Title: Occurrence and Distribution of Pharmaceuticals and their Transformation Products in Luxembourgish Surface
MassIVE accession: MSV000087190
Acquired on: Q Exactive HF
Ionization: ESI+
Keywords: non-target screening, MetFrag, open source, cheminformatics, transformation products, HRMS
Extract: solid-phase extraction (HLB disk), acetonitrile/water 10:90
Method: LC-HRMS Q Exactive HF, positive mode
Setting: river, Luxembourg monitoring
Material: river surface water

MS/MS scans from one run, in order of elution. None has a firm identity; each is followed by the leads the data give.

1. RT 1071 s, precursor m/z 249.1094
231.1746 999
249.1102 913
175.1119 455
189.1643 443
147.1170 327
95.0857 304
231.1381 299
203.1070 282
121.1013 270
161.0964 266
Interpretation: Ion formula probably C12H18NaO4+. Another ion of the same compound would help confirm this. (p = 0.53).
Peak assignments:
- 95.0857 C7H11+
- 121.1013 C9H13+
- 147.1170 C11H15+
- 161.0964 C11H13O+
- 175.1119 C12H15O+
- 249.1102 precursor

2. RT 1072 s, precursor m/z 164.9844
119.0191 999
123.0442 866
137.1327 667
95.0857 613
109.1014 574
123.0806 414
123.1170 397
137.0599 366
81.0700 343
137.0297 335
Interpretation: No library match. Formula: undetermined.

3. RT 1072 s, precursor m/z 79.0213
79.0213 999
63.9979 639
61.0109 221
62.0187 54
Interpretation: Dimethyl sulfoxide, C[S+](C)[O-]; C2H6OS, [M+H]+. No standard was run. (p = 0.90).
Peak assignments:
- 61.0109 C2H5S+
- 79.0213 precursor
Chance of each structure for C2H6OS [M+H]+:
- Dimethyl sulfoxide, C[S+](C)[O-], p=90%
- not listed, p=10%

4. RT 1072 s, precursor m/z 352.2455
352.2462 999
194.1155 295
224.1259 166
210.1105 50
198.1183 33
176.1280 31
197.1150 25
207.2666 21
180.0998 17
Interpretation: Ion formula probably C18H35NNaO4+. Another ion of the same compound would help confirm this. (p = 0.76).
Peak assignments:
- 176.1280 C8H18NO3+
- 180.0998 C8H15NNaO2+
- 194.1155 C9H17NNaO2+
- 197.1150 C9H18NaO3+
- 210.1105 C9H17NNaO3+
- 224.1259 C10H19NNaO3+
- 352.2462 precursor

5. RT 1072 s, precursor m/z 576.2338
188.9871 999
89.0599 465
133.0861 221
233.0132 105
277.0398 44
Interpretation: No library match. Candidate ion formulas, none certain: C22H44NO12P2+ 0.34. Fragments with one fitting formula: 133.0861 C6H13O3+, 89.0599 C4H9O2+.

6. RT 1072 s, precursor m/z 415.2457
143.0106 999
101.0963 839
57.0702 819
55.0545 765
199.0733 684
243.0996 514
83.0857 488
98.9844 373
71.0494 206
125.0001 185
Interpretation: Likely formula C18H39O8P ([M+H]+, ion C18H40O8P+). Likely class: Organic phosphoric acids and derivatives. (p = 0.99).
Peak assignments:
- 55.0545 C4H7+
- 57.0702 C4H9+
- 71.0494 C4H7O+
- 83.0857 C6H11+
- 98.9844 H4O4P+
- 101.0963 C6H13O+
- 125.0001 C2H6O4P+
- 143.0106 C2H8O5P+
- 199.0733 C6H16O5P+
- 243.0996 C8H20O6P+
Chance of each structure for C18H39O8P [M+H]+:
- bis(2-butoxyethyl) 2-(3-hydroxybutoxy)ethyl phosphate, CCCCOCCOP(=O)(OCCOCCCC)OCCOCCC(C)O, p=24%
- bis(2-butoxyethyl) 2-(4-hydroxybutoxy)ethyl phosphate, CCCCOCCOP(=O)(OCCOCCCC)OCCOCCCCO, p=11%
- bis(2-butoxyethyl) 2-(2-hydroxybutoxy)ethyl phosphate, CCCCOCCOP(=O)(OCCOCCCC)OCCOCC(O)CC (in silico), p=4%
- not listed, p=61%

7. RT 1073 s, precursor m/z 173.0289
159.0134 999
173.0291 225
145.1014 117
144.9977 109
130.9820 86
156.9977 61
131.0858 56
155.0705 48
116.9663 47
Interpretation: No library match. Formula: undetermined. Precursor loses C2H4 to 144.9977.

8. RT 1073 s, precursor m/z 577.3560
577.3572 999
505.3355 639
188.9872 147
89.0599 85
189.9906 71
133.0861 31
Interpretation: [M+Na]+ of C27H54O11; best candidate, uncertain: CCCCCCCCOCCOCCOCCOCCOCCOCCOCCOCCOCCC(=O)O. (p = 0.50).
Peak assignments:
- 89.0599 C4H9O2+
- 133.0861 C6H13O3+
- 188.9872 C2H5O10+
- 505.3355 C24H50NaO9+
- 577.3572 precursor
Chance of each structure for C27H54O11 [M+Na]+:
- CCCCCCCCOCCOCCOCCOCCOCCOCCOCCOCCOCCC(=O)O, p=50%
- not listed, p=50%

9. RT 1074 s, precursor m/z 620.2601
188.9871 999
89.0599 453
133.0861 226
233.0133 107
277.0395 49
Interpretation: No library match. Candidate ion formulas, none certain: C24H48NO13P2+ 0.23. Fragments with one fitting formula: 133.0861 C6H13O3+, 89.0599 C4H9O2+.

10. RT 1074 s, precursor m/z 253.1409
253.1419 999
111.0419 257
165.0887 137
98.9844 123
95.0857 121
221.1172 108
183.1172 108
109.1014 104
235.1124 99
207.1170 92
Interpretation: Likely formula C12H22O4 ([M+Na]+, ion C12H22NaO4+).

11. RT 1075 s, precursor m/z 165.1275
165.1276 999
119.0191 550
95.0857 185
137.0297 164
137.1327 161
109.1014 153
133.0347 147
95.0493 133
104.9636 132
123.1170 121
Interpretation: Composition C11H17O+; not identified further.

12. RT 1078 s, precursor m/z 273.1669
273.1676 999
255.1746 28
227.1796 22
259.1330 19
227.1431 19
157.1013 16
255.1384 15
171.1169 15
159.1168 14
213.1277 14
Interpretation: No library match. Formula: undetermined. Fragments with one fitting formula: 171.1169 C13H15+, 159.1168 C12H15+, 157.1013 C12H13+.

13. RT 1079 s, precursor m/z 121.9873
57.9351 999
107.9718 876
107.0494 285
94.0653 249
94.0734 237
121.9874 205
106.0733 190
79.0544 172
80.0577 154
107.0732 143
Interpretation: Likely inorganic or metal-containing ion. This scan alone may not settle the call. (p = 0.78)

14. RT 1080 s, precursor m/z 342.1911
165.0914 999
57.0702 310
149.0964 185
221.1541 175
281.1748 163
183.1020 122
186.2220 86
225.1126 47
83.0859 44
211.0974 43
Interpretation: Likely formula C17H24O6 ([M+NH4]+, ion C17H28NO6+). (p = 0.86).
Peak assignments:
- 57.0702 C4H9+
- 83.0859 C6H11+
- 149.0964 C10H13O+
- 165.0914 C10H13O2+
- 183.1020 C10H15O3+
- 211.0974 C11H15O4+
- 221.1541 C14H21O2+
- 225.1126 C12H17O4+
- 281.1748 C16H25O4+

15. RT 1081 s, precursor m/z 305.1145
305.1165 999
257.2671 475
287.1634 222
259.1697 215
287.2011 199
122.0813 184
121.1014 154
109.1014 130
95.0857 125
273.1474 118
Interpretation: Ion formula probably C18H18NaO3+. Another ion of the same compound would help confirm this.

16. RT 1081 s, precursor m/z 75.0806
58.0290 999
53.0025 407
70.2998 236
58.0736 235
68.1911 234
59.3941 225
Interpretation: Likely formula C4H10O ([M+H]+, ion C4H11O+).

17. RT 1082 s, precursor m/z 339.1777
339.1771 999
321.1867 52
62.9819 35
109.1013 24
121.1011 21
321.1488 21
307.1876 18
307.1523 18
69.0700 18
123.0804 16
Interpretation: Ion formula probably C16H28NaO6+. (p = 0.58).
Peak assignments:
- 69.0700 C5H9+
- 109.1013 C8H13+
- 121.1011 C9H13+
- 123.0804 C8H11O+
- 307.1523 C15H24NaO5+
- 339.1771 precursor

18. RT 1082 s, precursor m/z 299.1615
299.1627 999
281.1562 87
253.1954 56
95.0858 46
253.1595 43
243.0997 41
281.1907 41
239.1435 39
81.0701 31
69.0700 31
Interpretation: Ion formula probably C12H28O6P+. This spectrum alone may not be enough to confirm it.

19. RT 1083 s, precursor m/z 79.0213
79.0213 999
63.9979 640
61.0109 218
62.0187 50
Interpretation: Dimethyl sulfoxide, C[S+](C)[O-]; C2H6OS, [M+H]+. No standard was run. (p = 0.90).
Peak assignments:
- 61.0109 C2H5S+
- 79.0213 precursor
Chance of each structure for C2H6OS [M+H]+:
- Dimethyl sulfoxide, C[S+](C)[O-], p=90%
- not listed, p=10%

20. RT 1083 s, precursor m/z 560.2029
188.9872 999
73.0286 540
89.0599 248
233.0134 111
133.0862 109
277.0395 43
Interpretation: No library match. Candidate ion formulas, none certain: C21H40NO12P2+ 0.29. Fragments with one fitting formula: 133.0862 C6H13O3+, 89.0599 C4H9O2+, 73.0286 C3H5O2+.

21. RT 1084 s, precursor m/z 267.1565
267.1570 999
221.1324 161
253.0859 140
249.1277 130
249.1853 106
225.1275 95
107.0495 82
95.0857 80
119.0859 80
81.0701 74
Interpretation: Ion formula probably C13H24NaO4+. This spectrum alone may not be enough to confirm it.

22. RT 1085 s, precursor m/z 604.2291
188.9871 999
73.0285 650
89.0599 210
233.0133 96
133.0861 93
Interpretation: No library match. Candidate ion formulas, none certain: C25H44KNO11P+ 0.47. Fragments with one fitting formula: 133.0861 C6H13O3+, 89.0599 C4H9O2+, 73.0285 C3H5O2+.

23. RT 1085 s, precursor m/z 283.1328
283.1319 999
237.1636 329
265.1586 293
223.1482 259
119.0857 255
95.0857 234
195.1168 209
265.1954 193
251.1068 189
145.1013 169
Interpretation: Ion formula probably C18H19O3+. (p = 0.60).
Peak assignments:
- 95.0857 C7H11+
- 119.0857 C9H11+
- 145.1013 C11H13+
- 195.1168 C15H15+
- 251.1068 C17H15O2+
- 283.1319 precursor

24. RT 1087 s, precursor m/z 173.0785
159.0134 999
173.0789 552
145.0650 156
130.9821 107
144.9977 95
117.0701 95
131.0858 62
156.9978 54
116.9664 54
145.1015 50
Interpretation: Ion formula probably C6H14NaO4+. Another ion of the same compound would help confirm this. Much of the strong signal is not assigned to this ion.

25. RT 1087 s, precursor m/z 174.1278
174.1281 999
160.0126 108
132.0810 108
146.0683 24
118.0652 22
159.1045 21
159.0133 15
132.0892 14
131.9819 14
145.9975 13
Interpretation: Likely formula C12H15N ([M+H]+, ion C12H16N+).

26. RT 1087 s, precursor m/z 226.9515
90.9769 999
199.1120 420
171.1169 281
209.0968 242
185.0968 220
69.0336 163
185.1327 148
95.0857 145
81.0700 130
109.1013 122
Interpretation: Probably not a sample metabolite as such: salt cluster ion, C3HO4F3Na3+. (p = 0.97)

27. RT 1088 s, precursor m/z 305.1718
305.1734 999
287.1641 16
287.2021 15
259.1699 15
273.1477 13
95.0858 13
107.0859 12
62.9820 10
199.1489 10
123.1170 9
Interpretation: Ion formula probably C16H26NaO4+. Another ion of the same compound would help confirm this. (p = 0.83).
Peak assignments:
- 95.0858 C7H11+
- 107.0859 C8H11+
- 123.1170 C9H15+
- 199.1489 C15H19+
- 305.1734 precursor

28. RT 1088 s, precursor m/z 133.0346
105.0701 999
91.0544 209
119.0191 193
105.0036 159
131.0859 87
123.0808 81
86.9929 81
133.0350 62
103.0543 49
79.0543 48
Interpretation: Probably not a sample metabolite as such: magnesium adduct ion, MgC3H9O4+. This scan alone may not settle the call. (p = 0.81)

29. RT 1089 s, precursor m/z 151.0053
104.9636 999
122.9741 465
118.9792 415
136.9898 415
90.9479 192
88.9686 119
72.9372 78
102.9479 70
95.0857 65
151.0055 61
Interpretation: Likely inorganic or metal-containing ion. (p = 0.80)

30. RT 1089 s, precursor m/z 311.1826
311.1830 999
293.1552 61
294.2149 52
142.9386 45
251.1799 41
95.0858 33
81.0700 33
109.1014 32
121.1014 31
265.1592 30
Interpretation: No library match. Formula: undetermined. Fragments with one fitting formula: 121.1014 C9H13+, 109.1014 C8H13+, 95.0858 C7H11+, 81.0700 C6H9+.

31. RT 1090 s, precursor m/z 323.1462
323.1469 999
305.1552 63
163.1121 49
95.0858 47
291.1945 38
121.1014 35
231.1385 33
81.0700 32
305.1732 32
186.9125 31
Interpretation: Likely formula C15H24O6 ([M+Na]+, ion C15H24NaO6+). This scan alone may not settle the call. (p = 0.73).
Peak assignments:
- 81.0700 C6H9+
- 95.0858 C7H11+
- 121.1014 C9H13+
- 163.1121 C11H15O+
- 231.1385 C15H19O2+
- 323.1469 precursor

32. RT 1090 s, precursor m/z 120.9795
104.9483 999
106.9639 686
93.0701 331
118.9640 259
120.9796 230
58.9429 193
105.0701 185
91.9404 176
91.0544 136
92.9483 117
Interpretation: Likely inorganic or metal-containing ion. (p = 0.80)

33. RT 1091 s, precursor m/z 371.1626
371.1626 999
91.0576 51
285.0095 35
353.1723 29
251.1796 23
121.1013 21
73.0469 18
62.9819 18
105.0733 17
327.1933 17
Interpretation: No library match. Formula: undetermined. Fragments with one fitting formula: 121.1013 C9H13+.

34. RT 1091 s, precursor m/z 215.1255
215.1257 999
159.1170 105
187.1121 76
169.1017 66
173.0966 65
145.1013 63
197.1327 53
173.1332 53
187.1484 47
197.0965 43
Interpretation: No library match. Formula: undetermined.
